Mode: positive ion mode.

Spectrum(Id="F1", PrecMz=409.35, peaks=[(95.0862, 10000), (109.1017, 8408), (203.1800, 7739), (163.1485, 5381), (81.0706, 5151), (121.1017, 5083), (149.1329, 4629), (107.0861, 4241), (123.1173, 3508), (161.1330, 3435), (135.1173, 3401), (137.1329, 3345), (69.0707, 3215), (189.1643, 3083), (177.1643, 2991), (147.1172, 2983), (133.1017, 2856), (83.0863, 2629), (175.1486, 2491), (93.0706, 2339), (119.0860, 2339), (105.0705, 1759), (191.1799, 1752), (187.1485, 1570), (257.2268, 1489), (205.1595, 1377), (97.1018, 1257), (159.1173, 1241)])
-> Fragments with one fitting formula: 163.1485 C12H19+, 109.1017 C8H13+, 95.0862 C7H11+. Formula: undetermined. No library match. Retention time: 455 s.

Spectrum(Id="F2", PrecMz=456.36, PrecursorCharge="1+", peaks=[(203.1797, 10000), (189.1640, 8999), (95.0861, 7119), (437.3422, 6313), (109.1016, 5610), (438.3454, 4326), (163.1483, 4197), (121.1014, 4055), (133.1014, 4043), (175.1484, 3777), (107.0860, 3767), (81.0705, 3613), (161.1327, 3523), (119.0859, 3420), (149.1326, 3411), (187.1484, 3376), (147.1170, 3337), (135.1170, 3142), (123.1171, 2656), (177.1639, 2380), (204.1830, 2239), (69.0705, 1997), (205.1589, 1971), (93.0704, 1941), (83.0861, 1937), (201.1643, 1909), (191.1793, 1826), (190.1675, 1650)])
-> Fragments with one fitting formula: 163.1483 C12H19+, 109.1016 C8H13+, 95.0861 C7H11+. Formula: undetermined. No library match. Retention time: 455 s.

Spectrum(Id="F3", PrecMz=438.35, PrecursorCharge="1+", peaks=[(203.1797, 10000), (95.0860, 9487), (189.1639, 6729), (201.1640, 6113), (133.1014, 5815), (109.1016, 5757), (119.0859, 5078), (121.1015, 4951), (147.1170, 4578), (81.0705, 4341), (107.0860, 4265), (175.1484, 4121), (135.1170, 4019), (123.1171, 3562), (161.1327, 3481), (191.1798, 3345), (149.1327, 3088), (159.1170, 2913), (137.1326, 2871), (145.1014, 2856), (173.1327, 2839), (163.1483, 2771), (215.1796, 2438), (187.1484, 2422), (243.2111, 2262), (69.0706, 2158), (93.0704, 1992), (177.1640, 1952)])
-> Fragments with one fitting formula: 133.1014 C10H13+, 109.1016 C8H13+, 95.0860 C7H11+. Formula: undetermined. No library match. Retention time: 455 s.

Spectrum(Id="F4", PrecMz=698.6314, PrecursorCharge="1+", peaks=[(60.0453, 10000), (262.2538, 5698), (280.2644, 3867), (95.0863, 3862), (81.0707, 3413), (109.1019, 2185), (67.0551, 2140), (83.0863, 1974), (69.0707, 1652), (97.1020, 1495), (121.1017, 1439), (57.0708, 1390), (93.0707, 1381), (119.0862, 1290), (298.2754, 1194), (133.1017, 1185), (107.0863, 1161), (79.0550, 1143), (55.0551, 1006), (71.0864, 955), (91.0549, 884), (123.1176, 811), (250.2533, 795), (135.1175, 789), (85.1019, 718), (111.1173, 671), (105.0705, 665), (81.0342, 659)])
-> Fragments with one fitting formula: 109.1019 C8H13+, 95.0863 C7H11+, 81.0707 C6H9+. Formula: undetermined. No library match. Retention time: 458 s.

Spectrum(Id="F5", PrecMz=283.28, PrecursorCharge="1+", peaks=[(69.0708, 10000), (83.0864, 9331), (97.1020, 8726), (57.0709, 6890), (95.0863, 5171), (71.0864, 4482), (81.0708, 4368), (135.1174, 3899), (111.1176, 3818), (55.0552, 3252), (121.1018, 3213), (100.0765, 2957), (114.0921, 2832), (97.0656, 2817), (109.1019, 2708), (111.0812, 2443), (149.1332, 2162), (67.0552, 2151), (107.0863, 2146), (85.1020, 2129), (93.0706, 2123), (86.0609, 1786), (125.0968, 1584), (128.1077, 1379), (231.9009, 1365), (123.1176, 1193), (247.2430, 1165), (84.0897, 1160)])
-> Formula: undetermined. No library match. Retention time: 453 s.

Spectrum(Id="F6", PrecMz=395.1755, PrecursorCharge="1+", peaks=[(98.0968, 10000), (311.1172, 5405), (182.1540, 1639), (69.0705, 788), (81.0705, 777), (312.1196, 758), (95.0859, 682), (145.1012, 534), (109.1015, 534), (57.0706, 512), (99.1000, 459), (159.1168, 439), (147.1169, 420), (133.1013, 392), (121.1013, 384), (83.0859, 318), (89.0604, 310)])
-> Fragments with one fitting formula: 98.0968 C6H12N+, 81.0705 C6H9+, 69.0705 C5H9+. Formula: undetermined. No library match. Retention time: 457 s.

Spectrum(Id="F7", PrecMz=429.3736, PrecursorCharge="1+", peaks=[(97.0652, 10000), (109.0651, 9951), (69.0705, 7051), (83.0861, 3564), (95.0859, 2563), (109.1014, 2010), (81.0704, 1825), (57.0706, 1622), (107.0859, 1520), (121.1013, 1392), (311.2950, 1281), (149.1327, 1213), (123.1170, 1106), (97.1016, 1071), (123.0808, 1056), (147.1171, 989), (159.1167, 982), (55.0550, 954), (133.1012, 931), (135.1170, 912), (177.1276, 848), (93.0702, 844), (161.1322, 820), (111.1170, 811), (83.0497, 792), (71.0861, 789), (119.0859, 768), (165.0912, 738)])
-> Fragments with one fitting formula: 109.0651 C7H9O+, 97.0652 C6H9O+, 69.0705 C5H9+. Formula: undetermined. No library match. Retention time: 456 s.

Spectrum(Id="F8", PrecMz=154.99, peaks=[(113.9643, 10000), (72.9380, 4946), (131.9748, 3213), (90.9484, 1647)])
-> Likely inorganic or metal-containing ion. Retention time: 459 s.

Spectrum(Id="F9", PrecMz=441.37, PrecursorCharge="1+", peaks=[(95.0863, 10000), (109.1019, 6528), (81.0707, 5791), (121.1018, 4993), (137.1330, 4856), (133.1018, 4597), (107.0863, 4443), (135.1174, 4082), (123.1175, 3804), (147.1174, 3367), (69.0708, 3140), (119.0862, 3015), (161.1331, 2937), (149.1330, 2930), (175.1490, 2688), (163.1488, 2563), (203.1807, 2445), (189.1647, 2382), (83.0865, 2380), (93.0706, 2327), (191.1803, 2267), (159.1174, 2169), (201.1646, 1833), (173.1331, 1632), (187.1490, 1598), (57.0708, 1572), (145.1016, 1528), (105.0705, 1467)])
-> Fragments with one fitting formula: 137.1330 C10H17+, 109.1019 C8H13+, 95.0863 C7H11+. Formula: undetermined. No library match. Retention time: 454 s.

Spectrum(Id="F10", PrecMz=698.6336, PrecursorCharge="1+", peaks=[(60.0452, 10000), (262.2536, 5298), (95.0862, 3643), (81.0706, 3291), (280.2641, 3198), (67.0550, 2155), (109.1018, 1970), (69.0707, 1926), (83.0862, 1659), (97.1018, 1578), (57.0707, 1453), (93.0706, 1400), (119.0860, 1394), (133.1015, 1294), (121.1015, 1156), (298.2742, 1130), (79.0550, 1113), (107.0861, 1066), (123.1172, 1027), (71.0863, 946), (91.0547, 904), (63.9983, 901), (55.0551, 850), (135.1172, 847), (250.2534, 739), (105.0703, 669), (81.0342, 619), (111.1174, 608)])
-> Fragments with one fitting formula: 95.0862 C7H11+, 81.0706 C6H9+, 67.0550 C5H7+. Formula: undetermined. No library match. Retention time: 455 s.

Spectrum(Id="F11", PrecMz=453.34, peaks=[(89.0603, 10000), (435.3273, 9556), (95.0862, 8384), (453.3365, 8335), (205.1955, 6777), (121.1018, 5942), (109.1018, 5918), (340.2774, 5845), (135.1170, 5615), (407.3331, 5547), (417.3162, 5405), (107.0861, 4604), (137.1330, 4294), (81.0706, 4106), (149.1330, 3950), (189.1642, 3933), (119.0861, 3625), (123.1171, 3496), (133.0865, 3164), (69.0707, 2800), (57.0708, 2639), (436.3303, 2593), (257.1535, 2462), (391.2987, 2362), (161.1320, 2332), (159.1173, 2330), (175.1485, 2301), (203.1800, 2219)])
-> Fragments with one fitting formula: 109.1018 C8H13+, 95.0862 C7H11+, 89.0603 C4H9O2+. Often a marker: 89.0603 (polyethylene glycol unit); isomers are possible. Formula: undetermined. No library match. Retention time: 455 s.

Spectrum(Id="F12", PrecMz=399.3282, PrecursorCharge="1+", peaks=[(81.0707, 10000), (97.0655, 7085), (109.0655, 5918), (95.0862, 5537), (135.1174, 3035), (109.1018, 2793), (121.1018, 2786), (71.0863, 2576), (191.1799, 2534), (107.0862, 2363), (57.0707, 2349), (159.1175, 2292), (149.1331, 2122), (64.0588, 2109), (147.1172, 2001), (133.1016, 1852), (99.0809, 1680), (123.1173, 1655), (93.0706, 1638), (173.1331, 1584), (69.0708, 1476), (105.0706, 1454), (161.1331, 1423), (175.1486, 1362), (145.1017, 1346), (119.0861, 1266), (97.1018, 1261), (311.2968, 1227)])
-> Fragments with one fitting formula: 109.0655 C7H9O+, 97.0655 C6H9O+, 81.0707 C6H9+. Formula: undetermined. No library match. Retention time: 452 s.

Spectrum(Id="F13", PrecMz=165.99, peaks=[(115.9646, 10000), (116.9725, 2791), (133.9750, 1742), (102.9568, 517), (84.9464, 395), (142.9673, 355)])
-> Likely inorganic or metal-containing ion. Retention time: 455 s.

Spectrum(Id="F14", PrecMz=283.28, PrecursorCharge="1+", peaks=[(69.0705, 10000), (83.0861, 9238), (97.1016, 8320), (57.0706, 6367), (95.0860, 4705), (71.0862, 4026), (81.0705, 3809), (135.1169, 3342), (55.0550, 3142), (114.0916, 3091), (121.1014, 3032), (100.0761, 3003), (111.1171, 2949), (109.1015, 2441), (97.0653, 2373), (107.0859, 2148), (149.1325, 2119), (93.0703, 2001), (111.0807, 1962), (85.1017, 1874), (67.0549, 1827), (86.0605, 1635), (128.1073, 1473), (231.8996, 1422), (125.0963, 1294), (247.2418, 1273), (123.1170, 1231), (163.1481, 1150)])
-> Fragments with one fitting formula: 83.0861 C6H11+, 69.0705 C5H9+, 57.0706 C4H9+. Formula: undetermined. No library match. Retention time: 456 s.

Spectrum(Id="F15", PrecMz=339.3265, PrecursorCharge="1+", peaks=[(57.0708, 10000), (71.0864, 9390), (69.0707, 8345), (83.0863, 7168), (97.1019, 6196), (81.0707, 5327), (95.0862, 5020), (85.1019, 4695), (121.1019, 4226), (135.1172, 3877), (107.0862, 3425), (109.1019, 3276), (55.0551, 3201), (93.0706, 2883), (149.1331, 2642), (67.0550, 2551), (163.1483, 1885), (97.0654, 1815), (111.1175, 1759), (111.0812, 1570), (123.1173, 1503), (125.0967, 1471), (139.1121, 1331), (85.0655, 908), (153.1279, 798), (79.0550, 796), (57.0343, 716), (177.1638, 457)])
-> Fragments with one fitting formula: 97.1019 C7H13+, 83.0863 C6H11+, 81.0707 C6H9+. Formula: undetermined. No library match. Retention time: 458 s.

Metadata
Organism or sample type: Euphorbiaceae
MS platform: Q-Exactive Plus
Preparation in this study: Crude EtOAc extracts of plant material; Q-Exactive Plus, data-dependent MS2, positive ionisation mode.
Setting: New Caledonia
Method: Q-Exactive Plus, ddMS2, positive mode
Material: plant crude extract
Extract: ethyl acetate
Project: New Caledonian Euphorbiaceae part1
Repository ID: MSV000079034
